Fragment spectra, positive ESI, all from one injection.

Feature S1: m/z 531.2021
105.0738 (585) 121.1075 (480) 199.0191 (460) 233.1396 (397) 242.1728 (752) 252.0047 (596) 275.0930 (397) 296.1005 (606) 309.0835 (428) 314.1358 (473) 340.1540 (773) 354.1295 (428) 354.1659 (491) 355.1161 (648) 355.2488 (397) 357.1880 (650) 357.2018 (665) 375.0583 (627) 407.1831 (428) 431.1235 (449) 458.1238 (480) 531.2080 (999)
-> Likely formula C22H36O13 ([M+Na]+, ion C22H36NaO13+). A better scan would help confirm this. Estimated probability 0.93. Retention time: 6.1 min. CE 15.
Peaks:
  233.1396 C11H21O5+
  275.0930 C15H15O5+
  309.0835 C11H17O10+
  357.2018 C20H30NaO4+
  531.2080 C22H36NaO13+ precursor

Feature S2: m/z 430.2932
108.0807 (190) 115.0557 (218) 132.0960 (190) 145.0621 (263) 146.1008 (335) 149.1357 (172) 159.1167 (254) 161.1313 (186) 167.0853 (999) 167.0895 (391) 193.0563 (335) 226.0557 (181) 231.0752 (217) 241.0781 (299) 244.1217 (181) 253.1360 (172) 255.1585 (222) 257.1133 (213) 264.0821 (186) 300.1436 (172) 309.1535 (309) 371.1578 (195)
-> By mass alone: 159.1167 C12H15+, 108.0807 C7H10N+. Retention time: 6.1 min. CE 15.

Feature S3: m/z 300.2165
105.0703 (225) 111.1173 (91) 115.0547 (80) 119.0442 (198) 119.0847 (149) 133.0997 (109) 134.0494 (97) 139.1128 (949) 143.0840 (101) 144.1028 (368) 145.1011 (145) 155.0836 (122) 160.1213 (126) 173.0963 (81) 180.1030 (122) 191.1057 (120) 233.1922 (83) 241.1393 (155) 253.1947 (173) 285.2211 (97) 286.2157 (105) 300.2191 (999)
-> Tentative composition C16H30NO4+. Estimated probability 0.59. Retention time: 6.1 min. CE 15.
Peaks:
  105.0703 C8H9+
  111.1173 C8H15+
  115.0547 C9H7+
  119.0847 C9H11+
  139.1128 C9H15O+
  144.1028 C7H14NO2+
  145.1011 C11H13+
  300.2191 C16H30NO4+ precursor

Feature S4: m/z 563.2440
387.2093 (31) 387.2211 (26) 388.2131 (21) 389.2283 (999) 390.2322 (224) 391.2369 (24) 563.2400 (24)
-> Likely formula C27H40O11 ([M+Na]+, ion C27H40NaO11+). A better scan would help confirm this. Estimated probability 0.92. Retention time: 6.2 min. CE 15.
Peaks:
  389.2283 C21H34NaO5+
Possible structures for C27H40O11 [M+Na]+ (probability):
  0.15 Tetrahydroaldosterone-3-glucuronide, CC12CCC(OC3OC(C(=O)O)C(O)C(O)C3O)CC1CCC1C2C2CC3(C(O)O2)C(C(=O)CO)CCC13
  0.11 CC12CCC(O)CC1CCC1C2C(=O)CC2(C)C1CCC2(O)C(=O)COC1OC(C(=O)O)C(O)C(O)C1O
  0.74 something else

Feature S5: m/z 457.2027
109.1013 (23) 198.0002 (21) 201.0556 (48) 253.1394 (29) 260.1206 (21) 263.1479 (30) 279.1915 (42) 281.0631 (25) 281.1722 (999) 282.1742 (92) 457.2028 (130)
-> Reads as metal adduct ion. Estimated probability 0.64. Retention time: 6.2 min. CE 15.

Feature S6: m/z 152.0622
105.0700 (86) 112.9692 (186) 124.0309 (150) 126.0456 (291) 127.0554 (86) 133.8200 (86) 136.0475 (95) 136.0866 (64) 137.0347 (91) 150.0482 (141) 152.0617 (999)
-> Precursor loses C2H4 to 124.0309. Retention time: 6.2 min. CE 15.

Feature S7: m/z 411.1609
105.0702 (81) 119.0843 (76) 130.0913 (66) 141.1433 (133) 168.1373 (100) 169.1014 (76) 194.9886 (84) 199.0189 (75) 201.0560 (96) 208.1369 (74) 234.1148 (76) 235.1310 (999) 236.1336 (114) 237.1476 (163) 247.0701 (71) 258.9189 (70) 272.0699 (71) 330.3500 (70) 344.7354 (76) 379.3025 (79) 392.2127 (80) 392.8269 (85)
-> Precursor loses C6H8O6 to 235.1310. By mass alone: 169.1014 C13H13+, 105.0702 C8H9+. Retention time: 6.3 min. CE 15.

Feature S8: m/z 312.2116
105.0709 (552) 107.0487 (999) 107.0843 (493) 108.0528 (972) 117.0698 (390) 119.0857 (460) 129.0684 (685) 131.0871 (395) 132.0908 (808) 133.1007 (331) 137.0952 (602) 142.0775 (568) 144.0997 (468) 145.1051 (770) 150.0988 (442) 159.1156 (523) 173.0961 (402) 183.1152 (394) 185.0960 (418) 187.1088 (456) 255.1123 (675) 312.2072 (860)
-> By mass alone: 119.0857 C9H11+, 105.0709 C8H9+. Retention time: 6.3 min. CE 15.

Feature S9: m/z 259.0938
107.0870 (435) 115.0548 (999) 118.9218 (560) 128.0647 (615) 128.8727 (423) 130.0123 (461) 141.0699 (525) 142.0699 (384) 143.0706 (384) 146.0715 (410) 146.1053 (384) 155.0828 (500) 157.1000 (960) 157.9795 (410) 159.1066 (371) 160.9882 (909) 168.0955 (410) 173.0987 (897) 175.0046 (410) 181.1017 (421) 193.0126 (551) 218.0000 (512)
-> Tentative composition C13H16NaO4+. Another ion of the same compound would help confirm this. Some main peaks are unassigned, so the spectrum may be mixed. Retention time: 6.3 min. CE 15.

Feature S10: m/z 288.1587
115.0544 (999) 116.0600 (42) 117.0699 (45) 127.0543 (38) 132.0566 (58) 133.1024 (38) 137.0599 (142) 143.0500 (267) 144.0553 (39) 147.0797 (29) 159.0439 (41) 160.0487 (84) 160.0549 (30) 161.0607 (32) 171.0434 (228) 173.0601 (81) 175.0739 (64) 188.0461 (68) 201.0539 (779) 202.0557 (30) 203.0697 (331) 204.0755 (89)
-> Composition C17H22NO3+; not identified further. A better scan would help confirm this. Estimated probability 0.96. Retention time: 6.3 min. CE 15.
Peaks:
  115.0544 C9H7+
  117.0699 C9H9+
  137.0599 C8H9O2+
  143.0500 C10H7O+
  159.0439 C10H7O2+
  171.0434 C11H7O2+
  173.0601 C11H9O2+
  201.0539 C12H9O3+ (loss of C5H13N)
  203.0697 C12H11O3+ (loss of C5H11N)

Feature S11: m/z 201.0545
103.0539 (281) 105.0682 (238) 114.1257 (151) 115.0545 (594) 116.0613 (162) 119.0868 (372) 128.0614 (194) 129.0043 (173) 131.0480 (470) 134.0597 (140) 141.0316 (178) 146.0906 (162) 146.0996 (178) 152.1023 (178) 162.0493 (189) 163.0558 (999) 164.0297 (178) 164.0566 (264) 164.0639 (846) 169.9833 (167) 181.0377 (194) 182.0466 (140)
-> Tentative composition C12H9O3+. Some main peaks are unassigned, so the spectrum may be mixed. Retention time: 6.4 min. CE 15.

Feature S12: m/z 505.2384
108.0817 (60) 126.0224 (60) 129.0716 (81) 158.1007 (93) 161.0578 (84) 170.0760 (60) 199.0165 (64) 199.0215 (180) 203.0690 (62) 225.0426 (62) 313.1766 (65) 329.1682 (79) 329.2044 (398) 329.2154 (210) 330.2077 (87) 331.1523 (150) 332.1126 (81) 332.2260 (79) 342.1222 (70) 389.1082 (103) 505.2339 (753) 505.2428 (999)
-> Tentative composition C25H38NaO9+. A better scan would help confirm this. Retention time: 6.4 min. CE 15.

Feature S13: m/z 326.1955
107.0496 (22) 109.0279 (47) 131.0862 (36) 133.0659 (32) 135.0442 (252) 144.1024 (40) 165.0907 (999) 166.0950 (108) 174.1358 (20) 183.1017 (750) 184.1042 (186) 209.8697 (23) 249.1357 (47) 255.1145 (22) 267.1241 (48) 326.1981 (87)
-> Tentative composition C17H28NO5+. Estimated probability 0.88. Retention time: 6.4 min. CE 15.
Peaks:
  109.0279 C6H5O2+
  135.0442 C8H7O2+
  144.1024 C7H14NO2+
  165.0907 C10H13O2+
  183.1017 C10H15O3+
  267.1241 C14H19O5+ (loss of C3H9N)
  326.1981 C17H28NO5+ precursor

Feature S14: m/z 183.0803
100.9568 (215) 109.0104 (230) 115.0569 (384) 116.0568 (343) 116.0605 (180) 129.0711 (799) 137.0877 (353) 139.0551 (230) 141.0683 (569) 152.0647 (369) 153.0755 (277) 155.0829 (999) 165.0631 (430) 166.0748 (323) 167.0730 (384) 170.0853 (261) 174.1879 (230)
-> Composition C13H11O+; not identified further. A better scan would help confirm this. Some main peaks are unassigned, so the spectrum may be mixed. Retention time: 6.4 min. CE 15.

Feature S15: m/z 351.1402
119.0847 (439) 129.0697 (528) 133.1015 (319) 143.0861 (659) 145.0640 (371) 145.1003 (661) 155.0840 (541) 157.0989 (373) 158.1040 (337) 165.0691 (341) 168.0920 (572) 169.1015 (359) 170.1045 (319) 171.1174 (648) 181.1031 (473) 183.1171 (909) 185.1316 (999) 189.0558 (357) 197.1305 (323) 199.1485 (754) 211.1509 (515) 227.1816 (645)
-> By mass alone: 171.1174 C13H15+, 169.1015 C13H13+, 143.0861 C11H11+, 133.1015 C10H13+. Retention time: 6.5 min. CE 15.

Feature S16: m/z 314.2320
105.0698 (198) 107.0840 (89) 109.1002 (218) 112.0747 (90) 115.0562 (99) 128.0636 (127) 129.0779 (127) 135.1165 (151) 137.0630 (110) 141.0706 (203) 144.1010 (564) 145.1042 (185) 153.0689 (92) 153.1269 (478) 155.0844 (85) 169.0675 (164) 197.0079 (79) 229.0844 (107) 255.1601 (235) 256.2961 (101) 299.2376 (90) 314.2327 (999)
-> Tentative composition C17H32NO4+. Estimated probability 0.57. Retention time: 6.6 min. CE 15.
Peaks:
  105.0698 C8H9+
  109.1002 C8H13+
  112.0747 C6H10NO+
  135.1165 C10H15+
  141.0706 C11H9+
  144.1010 C7H14NO2+
  153.0689 C12H9+
  153.1269 C10H17O+
  155.0844 C12H11+
  255.1601 C14H23O4+ (loss of C3H9N)
  314.2327 C17H32NO4+ precursor

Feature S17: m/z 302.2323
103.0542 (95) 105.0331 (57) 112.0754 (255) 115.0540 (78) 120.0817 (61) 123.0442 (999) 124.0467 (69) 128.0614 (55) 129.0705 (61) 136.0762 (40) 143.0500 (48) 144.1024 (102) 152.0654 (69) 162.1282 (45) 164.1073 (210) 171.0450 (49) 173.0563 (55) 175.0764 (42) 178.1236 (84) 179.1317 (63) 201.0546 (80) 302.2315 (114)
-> Tentative composition C16H32NO4+. Estimated probability 0.56. Retention time: 6.6 min. CE 15.
Peaks:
  103.0542 C8H7+
  105.0331 C7H5O+
  112.0754 C6H10NO+
  115.0540 C9H7+
  120.0817 C8H10N+
  123.0442 C7H7O2+
  129.0705 C10H9+
  144.1024 C7H14NO2+
  162.1282 C11H16N+
  164.1073 C10H14NO+
  302.2315 C16H32NO4+ precursor

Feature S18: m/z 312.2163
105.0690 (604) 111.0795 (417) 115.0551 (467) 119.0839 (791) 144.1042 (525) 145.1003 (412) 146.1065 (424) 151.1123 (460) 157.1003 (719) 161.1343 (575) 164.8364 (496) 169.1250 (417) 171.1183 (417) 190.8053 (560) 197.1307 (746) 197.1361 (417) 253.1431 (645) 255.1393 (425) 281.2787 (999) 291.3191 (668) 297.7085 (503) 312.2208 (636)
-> Tentative composition C17H30NO4+. A better scan would help confirm this. Some main peaks are unassigned, so the spectrum may be mixed. Retention time: 6.6 min. CE 15.

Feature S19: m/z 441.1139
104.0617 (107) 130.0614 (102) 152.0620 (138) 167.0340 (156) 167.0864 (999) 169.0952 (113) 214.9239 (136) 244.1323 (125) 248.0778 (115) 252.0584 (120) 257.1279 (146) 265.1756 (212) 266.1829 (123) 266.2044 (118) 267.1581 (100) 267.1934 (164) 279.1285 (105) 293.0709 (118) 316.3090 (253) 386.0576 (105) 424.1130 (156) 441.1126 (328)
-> No annotation. Retention time: 6.7 min. CE 15.

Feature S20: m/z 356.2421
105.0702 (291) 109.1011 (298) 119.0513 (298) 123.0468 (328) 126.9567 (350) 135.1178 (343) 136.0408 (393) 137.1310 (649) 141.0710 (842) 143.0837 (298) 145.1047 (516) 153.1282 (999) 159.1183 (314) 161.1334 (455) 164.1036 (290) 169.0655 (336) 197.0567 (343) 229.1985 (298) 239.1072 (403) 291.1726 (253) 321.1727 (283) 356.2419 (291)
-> Tentative composition C19H34NO5+. A better scan would help confirm this. Some main peaks are unassigned, so the spectrum may be mixed. Retention time: 6.7 min. CE 15.

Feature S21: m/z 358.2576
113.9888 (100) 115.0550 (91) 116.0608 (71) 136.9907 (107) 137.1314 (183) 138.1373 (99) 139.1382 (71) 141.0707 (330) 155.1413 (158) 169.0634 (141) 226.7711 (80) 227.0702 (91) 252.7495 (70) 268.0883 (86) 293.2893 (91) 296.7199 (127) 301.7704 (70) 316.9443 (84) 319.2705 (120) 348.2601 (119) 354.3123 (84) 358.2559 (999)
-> Composition C19H36NO5+; not identified further. A better scan would help confirm this. Retention time: 6.8 min. CE 15.

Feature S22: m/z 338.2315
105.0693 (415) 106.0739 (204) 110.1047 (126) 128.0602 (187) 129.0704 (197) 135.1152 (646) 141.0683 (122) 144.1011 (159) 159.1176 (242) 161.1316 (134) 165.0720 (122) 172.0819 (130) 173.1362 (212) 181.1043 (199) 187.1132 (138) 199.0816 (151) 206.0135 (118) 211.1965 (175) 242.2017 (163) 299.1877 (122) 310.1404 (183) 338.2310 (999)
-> Tentative composition C19H32NO4+. A better scan would help confirm this. Some main peaks are unassigned, so the spectrum may be mixed. Retention time: 6.8 min. CE 15.

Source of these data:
Acquired on: Waters SYNAPT G2-S
